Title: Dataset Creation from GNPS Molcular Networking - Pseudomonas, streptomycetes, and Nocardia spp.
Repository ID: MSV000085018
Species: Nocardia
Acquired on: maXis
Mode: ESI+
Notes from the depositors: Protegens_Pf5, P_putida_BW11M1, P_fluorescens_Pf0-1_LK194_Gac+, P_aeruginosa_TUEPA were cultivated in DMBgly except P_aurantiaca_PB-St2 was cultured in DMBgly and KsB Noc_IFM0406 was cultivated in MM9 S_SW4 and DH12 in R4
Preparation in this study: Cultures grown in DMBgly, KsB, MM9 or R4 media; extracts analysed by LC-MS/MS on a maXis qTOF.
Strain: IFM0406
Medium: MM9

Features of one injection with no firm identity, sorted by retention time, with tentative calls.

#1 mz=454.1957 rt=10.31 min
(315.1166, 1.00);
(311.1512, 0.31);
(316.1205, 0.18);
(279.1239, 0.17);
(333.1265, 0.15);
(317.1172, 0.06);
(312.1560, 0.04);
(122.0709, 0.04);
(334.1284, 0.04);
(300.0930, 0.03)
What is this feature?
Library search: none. No formula scored well.

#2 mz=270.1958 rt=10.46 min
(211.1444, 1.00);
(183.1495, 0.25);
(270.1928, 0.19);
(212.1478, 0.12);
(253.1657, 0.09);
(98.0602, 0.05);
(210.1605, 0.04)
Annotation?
Tentatively cyclo(L-Leu-Arg), CC(C)CC1NC(=O)C(CCCNC(=N)N)NC1=O or a related isomer (C12H23N5O2, [M+H]+).
Structure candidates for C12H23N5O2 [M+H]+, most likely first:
0.20 cyclo(L-Leu-Arg), CC(C)CC1NC(=O)C(CCCNC(=N)N)NC1=O
0.08 CCC(C)C1NC(=O)C(CCCNC(=N)N)NC1=O (in silico)
0.72 other
Fragment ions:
270.1928 C12H24N5O2+ (precursor)
253.1657 C12H21N4O2+
211.1444 C11H19N2O2+
210.1605 C11H20N3O+
183.1495 C10H19N2O+
98.0602 C5H8NO+

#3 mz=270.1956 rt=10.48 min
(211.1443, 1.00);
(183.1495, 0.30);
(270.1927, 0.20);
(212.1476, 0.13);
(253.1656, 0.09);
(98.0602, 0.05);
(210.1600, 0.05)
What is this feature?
Tentatively cyclo(L-Leu-Arg), CC(C)CC1NC(=O)C(CCCNC(=N)N)NC1=O or a related isomer (C12H23N5O2, [M+H]+).
Structure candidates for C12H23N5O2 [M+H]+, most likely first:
0.20 cyclo(L-Leu-Arg), CC(C)CC1NC(=O)C(CCCNC(=N)N)NC1=O
0.08 CCC(C)C1NC(=O)C(CCCNC(=N)N)NC1=O (in silico)
0.72 other
Fragment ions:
270.1927 C12H24N5O2+ (precursor)
253.1656 C12H21N4O2+
211.1443 C11H19N2O2+
210.1600 C11H20N3O+
183.1495 C10H19N2O+
98.0602 C5H8NO+

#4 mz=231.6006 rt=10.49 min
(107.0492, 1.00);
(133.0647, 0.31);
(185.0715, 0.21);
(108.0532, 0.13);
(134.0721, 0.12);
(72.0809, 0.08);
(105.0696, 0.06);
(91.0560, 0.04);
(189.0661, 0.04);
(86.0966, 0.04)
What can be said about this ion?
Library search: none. No formula scored well.

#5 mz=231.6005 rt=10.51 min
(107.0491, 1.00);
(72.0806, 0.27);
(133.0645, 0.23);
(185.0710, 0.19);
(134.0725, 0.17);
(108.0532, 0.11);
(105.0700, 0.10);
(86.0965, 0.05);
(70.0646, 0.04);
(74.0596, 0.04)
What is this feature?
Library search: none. No formula scored well.

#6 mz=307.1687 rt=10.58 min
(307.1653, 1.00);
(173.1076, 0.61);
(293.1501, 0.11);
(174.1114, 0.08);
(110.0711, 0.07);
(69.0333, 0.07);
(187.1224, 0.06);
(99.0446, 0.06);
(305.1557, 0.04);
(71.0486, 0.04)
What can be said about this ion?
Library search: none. Ranked ion formulas (unconfirmed): C16H23N2O4+, score 0.47. Low-mass fragments fit 99.0446 C5H7O2+.

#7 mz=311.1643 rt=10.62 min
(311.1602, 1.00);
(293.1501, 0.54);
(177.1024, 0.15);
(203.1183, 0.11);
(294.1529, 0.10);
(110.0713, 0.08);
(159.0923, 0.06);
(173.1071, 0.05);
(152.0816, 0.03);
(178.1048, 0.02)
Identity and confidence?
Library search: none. Ranked ion formulas (unconfirmed): C15H23N2O5+, score 0.27. Losses from the precursor: H2O to 293.1501. Low-mass fragments fit 173.1071 C11H13N2+.

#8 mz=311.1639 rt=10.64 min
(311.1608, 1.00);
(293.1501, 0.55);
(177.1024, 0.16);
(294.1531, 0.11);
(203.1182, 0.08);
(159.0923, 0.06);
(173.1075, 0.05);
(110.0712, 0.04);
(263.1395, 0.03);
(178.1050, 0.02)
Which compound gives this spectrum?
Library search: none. Ranked ion formulas (unconfirmed): C15H23N2O5+, score 0.87. If right, neutral C15H22N2O5, [M+H]+. If C15H23N2O5+: peaks explained: 293.1501 C15H21N2O4+, 263.1395 C14H19N2O3+, 203.1182 C12H15N2O+, 177.1024 C10H13N2O+, 173.1075 C11H13N2+, 159.0923 C10H11N2+. Losses from the precursor: H2O to 293.1501.

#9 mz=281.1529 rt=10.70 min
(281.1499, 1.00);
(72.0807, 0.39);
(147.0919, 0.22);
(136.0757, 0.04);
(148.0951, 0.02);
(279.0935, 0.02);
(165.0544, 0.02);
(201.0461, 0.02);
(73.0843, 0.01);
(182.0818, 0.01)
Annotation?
Tentatively Val-Tyr, CC(C)C(N)C(=O)NC(Cc1ccc(O)cc1)C(=O)O or a related isomer (C14H20N2O4, [M+H]+). Class: Carboxylic acids and derivatives.
Structure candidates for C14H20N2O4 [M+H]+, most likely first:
0.41 Val-Tyr, CC(C)C(N)C(=O)NC(Cc1ccc(O)cc1)C(=O)O
0.06 CCCC(N)C(=O)NC(Cc1ccc(O)cc1)C(=O)O
0.05 CC(C)NCC(=O)NC(Cc1ccc(O)cc1)C(=O)O
0.04 CCCNCC(=O)NC(Cc1ccc(O)cc1)C(=O)O
0.44 other
Fragment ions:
281.1499 C14H21N2O4+ (precursor)
165.0544 C9H9O3+
147.0919 C9H11N2+
136.0757 C8H10NO+
72.0807 C4H10N+

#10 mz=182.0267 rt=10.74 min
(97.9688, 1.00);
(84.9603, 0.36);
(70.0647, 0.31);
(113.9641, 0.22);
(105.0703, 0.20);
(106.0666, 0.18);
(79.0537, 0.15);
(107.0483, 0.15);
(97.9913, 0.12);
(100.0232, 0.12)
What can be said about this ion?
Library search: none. No formula scored well. Low-mass fragments fit 79.0537 C6H7+.

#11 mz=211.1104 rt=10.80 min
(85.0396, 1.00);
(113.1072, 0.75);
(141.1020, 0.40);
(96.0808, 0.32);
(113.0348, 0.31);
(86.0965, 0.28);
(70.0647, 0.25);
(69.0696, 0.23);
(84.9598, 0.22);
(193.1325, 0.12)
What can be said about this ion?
Ion formula probably C10H15N2O3+.
Fragment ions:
141.1020 C7H13N2O+
113.1072 C6H13N2+
113.0348 C4H5N2O2+
96.0808 C6H10N+
86.0965 C5H12N+
85.0396 C3H5N2O+
70.0647 C4H8N+
69.0696 C5H9+

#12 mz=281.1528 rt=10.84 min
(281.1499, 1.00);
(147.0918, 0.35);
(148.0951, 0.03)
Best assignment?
C14H21N2O4+; most likely C14H20N2O4 as [M+H]+. No structure assigned. This scan alone may not settle the call.
Structure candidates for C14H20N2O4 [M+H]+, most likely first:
0.33 Val-Tyr, CC(C)C(N)C(=O)NC(Cc1ccc(O)cc1)C(=O)O
0.05 CCCC(N)C(=O)NC(Cc1ccc(O)cc1)C(=O)O
0.04 CC(C)NCC(=O)NC(Cc1ccc(O)cc1)C(=O)O
0.04 CCCNCC(=O)NC(Cc1ccc(O)cc1)C(=O)O
0.54 other
Fragment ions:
281.1499 C14H21N2O4+ (precursor)
147.0918 C9H11N2+

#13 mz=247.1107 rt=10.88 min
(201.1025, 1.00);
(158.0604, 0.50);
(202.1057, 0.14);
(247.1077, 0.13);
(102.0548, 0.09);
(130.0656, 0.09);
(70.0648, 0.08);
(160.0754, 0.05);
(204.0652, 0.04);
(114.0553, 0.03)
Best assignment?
C13H15N2O3+; most likely C13H14N2O3 as [M+H]+. No structure assigned. Class: Carboxylic acids and derivatives.
Fragment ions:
247.1077 C13H15N2O3+ (precursor)
201.1025 C12H13N2O+
160.0754 C10H10NO+
158.0604 C10H8NO+
130.0656 C9H8N+
102.0548 C4H8NO2+
70.0648 C4H8N+

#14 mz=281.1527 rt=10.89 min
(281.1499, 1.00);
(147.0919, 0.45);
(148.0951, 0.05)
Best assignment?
C14H21N2O4+; most likely C14H20N2O4 as [M+H]+. No structure assigned. This scan alone may not settle the call.
Structure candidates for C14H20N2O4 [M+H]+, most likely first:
0.33 Val-Tyr, CC(C)C(N)C(=O)NC(Cc1ccc(O)cc1)C(=O)O
0.05 CCCC(N)C(=O)NC(Cc1ccc(O)cc1)C(=O)O
0.04 CC(C)NCC(=O)NC(Cc1ccc(O)cc1)C(=O)O
0.04 CCCNCC(=O)NC(Cc1ccc(O)cc1)C(=O)O
0.54 other
Fragment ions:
281.1499 C14H21N2O4+ (precursor)
147.0919 C9H11N2+

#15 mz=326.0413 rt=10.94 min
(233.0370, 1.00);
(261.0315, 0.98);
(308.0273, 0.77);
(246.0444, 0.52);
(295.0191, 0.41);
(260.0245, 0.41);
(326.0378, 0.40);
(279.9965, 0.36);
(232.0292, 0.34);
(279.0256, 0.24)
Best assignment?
[M+H]+ of C11H11N5O3S2, probably Urothion, CSc1c(C(O)CO)sc2nc3nc(N)[nH]c(=O)c3nc12. Class: Pteridines and derivatives.
Structure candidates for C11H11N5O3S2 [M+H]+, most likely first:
0.76 Urothion, CSc1c(C(O)CO)sc2nc3nc(N)[nH]c(=O)c3nc12
0.24 other
Fragment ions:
326.0378 C11H12N5O3S2+ (precursor)
308.0273 C11H10N5O2S2+
295.0191 C10H9N5O2S2+•
279.9965 C9H6N5O2S2+
279.0256 C10H9N5OS2+•
261.0315 C10H7N5O2S+•
260.0245 C10H6N5O2S+
246.0444 C10H8N5OS+
232.0292 C9H6N5OS+

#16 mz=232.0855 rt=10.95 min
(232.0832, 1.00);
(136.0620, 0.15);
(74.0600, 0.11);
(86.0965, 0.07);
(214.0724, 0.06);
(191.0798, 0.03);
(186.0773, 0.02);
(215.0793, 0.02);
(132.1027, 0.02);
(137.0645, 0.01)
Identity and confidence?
C10H10N5O2+; most likely C10H9N5O2 as [M+H]+. No structure assigned. Class: Imidazopyrimidines.
Structure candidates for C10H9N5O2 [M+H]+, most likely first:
0.18 [5-(6-aminopurin-9-yl)furan-2-yl]methanol, Nc1ncnc2c1ncn2-c1ccc(CO)o1
0.82 other
Fragment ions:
232.0832 C10H10N5O2+ (precursor)
215.0793 C10H9N5O+•
214.0724 C10H8N5O+
191.0798 C8H9N5O+•
186.0773 C9H8N5+
136.0620 C5H6N5+

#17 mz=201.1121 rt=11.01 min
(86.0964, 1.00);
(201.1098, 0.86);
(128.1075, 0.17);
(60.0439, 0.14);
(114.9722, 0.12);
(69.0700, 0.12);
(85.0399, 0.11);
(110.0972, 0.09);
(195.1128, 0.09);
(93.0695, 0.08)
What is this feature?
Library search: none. No formula scored well. Low-mass fragments fit 110.0972 C7H12N+, 93.0695 C7H9+, 69.0700 C5H9+.

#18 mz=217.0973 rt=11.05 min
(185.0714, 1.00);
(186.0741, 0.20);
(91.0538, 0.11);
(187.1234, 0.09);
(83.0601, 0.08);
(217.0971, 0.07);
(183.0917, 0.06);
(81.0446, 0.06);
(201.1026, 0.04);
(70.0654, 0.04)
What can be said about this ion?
C12H13N2O2+; most likely C12H12N2O2 as [M+H]+. No structure assigned.
Fragment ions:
217.0971 C12H13N2O2+ (precursor)
185.0714 C11H9N2O+
91.0538 C7H7+
83.0601 C4H7N2+
81.0446 C4H5N2+

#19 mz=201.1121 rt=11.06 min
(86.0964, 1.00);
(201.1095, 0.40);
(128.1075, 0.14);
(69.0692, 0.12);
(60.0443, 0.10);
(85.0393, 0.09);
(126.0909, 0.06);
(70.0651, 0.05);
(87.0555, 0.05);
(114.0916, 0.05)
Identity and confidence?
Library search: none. No formula scored well. Losses from the precursor: C5H8O4 to 69.0692. Low-mass fragments fit 128.1075 C7H14NO+, 70.0651 C4H8N+, 69.0692 C5H9+.

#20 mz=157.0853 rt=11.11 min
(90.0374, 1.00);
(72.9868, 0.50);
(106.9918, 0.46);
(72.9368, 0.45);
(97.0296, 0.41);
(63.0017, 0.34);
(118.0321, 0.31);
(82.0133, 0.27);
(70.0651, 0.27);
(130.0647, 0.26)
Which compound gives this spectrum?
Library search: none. No formula scored well. Low-mass fragments fit 97.0296 C5H5O2+.

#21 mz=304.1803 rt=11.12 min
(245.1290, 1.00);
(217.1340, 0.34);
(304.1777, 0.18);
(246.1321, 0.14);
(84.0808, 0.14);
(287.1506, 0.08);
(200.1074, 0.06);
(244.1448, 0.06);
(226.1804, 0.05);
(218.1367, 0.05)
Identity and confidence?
Tentatively N=C(N)NCCCC1NC(=O)C(Cc2ccccc2)NC1=O or a related isomer (C15H21N5O2, [M+H]+). Class: Carboxylic acids and derivatives.
Structure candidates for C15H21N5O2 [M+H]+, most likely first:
0.44 N=C(N)NCCCC1NC(=O)C(Cc2ccccc2)NC1=O
0.56 other
Fragment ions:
304.1777 C15H22N5O2+ (precursor)
287.1506 C15H19N4O2+
245.1290 C14H17N2O2+
244.1448 C14H18N3O+
217.1340 C13H17N2O+
200.1074 C13H14NO+
84.0808 C5H10N+

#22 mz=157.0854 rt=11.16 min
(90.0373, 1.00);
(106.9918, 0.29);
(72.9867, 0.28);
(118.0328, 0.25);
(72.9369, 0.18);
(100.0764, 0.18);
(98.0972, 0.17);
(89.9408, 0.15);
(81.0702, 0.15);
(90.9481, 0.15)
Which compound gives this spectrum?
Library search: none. No formula scored well. Low-mass fragments fit 100.0764 C5H10NO+, 81.0702 C6H9+.

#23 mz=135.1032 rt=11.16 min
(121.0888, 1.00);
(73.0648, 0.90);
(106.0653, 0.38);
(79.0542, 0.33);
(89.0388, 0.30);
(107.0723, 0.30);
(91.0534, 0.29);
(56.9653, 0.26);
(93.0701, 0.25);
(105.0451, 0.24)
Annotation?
Ion formula probably C6H15O3+. This scan alone may not settle the call. Much of the strong signal is not assigned to this ion.

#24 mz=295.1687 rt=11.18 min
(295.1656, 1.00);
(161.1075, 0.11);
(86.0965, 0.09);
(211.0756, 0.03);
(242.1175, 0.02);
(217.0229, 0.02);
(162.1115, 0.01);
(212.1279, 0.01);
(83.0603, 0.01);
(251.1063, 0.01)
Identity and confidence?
Ion formula probably C15H23N2O4+. This spectrum alone may not be enough to confirm it.
Structure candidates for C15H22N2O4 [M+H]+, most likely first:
0.14 H-Tyr-Ile-OH, CCC(C)C(NC(=O)C(N)Cc1ccc(O)cc1)C(=O)O
0.04 H-Tyr-Leu-OH, CC(C)CC(NC(=O)C(N)Cc1ccc(O)cc1)C(=O)O
0.82 other
Fragment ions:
295.1656 C15H23N2O4+ (precursor)
242.1175 C15H16NO2+
212.1279 C11H18NO3+
161.1075 C10H13N2+
86.0965 C5H12N+
83.0603 C4H7N2+

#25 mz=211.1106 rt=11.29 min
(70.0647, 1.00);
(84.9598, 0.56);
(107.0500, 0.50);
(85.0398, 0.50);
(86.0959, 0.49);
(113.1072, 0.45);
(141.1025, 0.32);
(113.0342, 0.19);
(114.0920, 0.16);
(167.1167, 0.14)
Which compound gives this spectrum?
Ion formula probably C10H15N2O3+. This spectrum alone may not be enough to confirm it.
Fragment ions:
141.1025 C7H13N2O+
114.0920 C6H12NO+
113.1072 C6H13N2+
113.0342 C4H5N2O2+
107.0500 C7H7O+
86.0959 C5H12N+
85.0398 C3H5N2O+
70.0647 C4H8N+

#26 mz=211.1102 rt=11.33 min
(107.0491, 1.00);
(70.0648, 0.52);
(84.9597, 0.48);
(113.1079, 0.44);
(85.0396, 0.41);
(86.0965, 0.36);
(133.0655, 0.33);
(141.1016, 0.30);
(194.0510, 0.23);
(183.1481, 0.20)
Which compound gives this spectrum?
Ion formula probably C10H15N2O3+. This spectrum alone may not be enough to confirm it.
Fragment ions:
141.1016 C7H13N2O+
133.0655 C9H9O+
113.1079 C6H13N2+
107.0491 C7H7O+
86.0965 C5H12N+
85.0396 C3H5N2O+
70.0648 C4H8N+

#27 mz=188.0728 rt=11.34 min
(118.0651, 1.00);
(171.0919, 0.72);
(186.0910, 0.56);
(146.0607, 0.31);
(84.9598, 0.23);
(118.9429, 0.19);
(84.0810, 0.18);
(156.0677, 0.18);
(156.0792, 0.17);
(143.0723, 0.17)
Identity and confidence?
The ion is C11H10NO2+.

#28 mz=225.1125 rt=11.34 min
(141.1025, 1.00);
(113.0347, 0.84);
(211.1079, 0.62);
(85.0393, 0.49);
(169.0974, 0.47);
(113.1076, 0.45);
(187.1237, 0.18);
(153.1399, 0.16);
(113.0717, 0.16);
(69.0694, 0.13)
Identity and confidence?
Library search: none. No formula scored well. Low-mass fragments fit 113.1076 C6H13N2+, 69.0694 C5H9+.

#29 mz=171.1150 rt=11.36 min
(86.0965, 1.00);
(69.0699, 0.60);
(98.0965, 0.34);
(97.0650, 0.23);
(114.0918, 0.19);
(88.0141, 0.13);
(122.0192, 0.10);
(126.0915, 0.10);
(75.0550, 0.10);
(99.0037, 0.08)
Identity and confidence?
C8H15N2O2+; most likely C8H14N2O2 as [M+H]+. No structure assigned.
Fragment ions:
126.0915 C7H12NO+
114.0918 C6H12NO+
98.0965 C6H12N+
97.0650 C6H9O+
86.0965 C5H12N+
75.0550 C2H7N2O+
69.0699 C5H9+

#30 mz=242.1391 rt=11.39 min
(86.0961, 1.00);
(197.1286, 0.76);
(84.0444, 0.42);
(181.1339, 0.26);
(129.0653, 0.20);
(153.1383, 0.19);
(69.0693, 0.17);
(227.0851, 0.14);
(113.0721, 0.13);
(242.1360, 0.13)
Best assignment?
The ion is C10H21NNaO4+. This ion alone may not settle the call.
